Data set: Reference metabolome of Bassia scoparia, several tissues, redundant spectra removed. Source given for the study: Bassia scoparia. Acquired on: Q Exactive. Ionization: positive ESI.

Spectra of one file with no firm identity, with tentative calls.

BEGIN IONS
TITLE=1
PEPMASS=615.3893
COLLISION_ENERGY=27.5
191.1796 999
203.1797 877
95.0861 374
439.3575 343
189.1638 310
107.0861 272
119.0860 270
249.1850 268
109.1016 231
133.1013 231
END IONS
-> Likely Calenduloside E, CC1(C)CCC2(C(=O)O)CCC3(C)C(=CCC4C5(C)CCC(OC6OC(C(=O)O)C(O)C(O)C6O)C(C)(C)C5CCC43C)C2C1 or a close isomer (C36H56O9, [M+H-H2O]+). Estimated probability 0.76.
Ranked candidates for C36H56O9 [M+H-H2O]+: Calenduloside E, CC1(C)CCC2(C(=O)O)CCC3(C)C(=CCC4C5(C)CCC(OC6OC(C(=O)O)C(O)C(O)C6O)C(C)(C)C5CCC43C)C2C1 (0.34); CC1(C)CCC2(C(=O)OC3OC(C(=O)O)C(O)C(O)C3O)CCC3(C)C(=CCC4C5(C)CCC(O)C(C)(C)C5CCC43C)C2C1 (in silico) (0.05); none of these (0.61)
Peaks: 439.3575 C30H47O2+; 249.1850 C16H25O2+; 203.1797 C15H23+; 191.1796 C14H23+; 189.1638 C14H21+; 133.1013 C10H13+; 119.0860 C9H11+; 109.1016 C8H13+; 107.0861 C8H11+; 95.0861 C7H11+

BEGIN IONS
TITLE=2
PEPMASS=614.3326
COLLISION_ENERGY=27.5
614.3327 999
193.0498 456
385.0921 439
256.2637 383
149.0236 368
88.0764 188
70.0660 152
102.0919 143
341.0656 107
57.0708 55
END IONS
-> Candidate ion formulas, none certain: C34H48NO9+ 0.76. Under C34H48NO9+: main product ions: 385.0921 C20H17O8+, 341.0656 C18H13O7+, 256.2637 C16H34NO+, 193.0498 C10H9O4+, 149.0236 C8H5O3+, 57.0708 C4H9+.

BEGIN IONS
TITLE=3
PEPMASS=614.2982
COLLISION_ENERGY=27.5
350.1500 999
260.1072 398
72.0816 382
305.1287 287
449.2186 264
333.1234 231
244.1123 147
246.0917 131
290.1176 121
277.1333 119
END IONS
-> Tentative composition C34H40N5O6+. Estimated probability 0.57.
Peaks: 449.2186 C25H29N4O4+; 350.1500 C20H20N3O3+; 333.1234 C20H17N2O3+; 305.1287 C19H17N2O2+; 290.1176 C19H16NO2+; 277.1333 C18H17N2O+; 260.1072 C18H14NO+; 246.0917 C17H12NO+; 244.1123 C18H14N+; 72.0816 C4H10N+

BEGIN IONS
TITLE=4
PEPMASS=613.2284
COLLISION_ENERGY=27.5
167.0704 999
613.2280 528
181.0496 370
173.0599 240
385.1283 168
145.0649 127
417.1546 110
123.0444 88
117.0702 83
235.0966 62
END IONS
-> Tentative composition C32H37O12+. Class: Furanoid lignans. Estimated probability 0.82.
Peaks: 613.2280 C32H37O12+ (precursor); 417.1546 C22H25O8+; 385.1283 C21H21O7+; 235.0966 C13H15O4+; 181.0496 C9H9O4+; 173.0599 C11H9O2+; 167.0704 C9H11O3+; 145.0649 C10H9O+; 123.0444 C7H7O2+; 117.0702 C9H9+

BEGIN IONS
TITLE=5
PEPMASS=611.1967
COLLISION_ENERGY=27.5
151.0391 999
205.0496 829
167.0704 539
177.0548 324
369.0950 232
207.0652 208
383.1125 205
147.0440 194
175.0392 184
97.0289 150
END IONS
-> Tentative composition C28H35O15+. Estimated probability 0.80.
Peaks: 383.1125 C21H19O7+; 207.0652 C11H11O4+; 205.0496 C11H9O4+; 177.0548 C10H9O3+; 175.0392 C10H7O3+; 167.0704 C9H11O3+; 151.0391 C8H7O3+; 147.0440 C9H7O2+; 97.0289 C5H5O2+

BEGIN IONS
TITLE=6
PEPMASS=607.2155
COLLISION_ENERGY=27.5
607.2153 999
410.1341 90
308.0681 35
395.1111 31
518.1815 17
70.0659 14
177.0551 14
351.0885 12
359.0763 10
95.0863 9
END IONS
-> Fragments with one fitting formula: 95.0863 C7H11+.

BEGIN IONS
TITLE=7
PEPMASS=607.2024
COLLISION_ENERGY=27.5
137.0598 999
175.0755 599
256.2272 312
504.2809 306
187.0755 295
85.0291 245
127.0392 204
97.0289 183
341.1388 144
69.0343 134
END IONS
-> Fragments with one fitting formula: 127.0392 C6H7O3+, 97.0289 C5H5O2+, 85.0291 C4H5O2+.

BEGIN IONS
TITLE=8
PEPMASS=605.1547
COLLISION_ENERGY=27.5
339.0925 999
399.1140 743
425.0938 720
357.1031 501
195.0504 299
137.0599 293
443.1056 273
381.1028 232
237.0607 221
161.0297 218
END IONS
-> Not annotated.
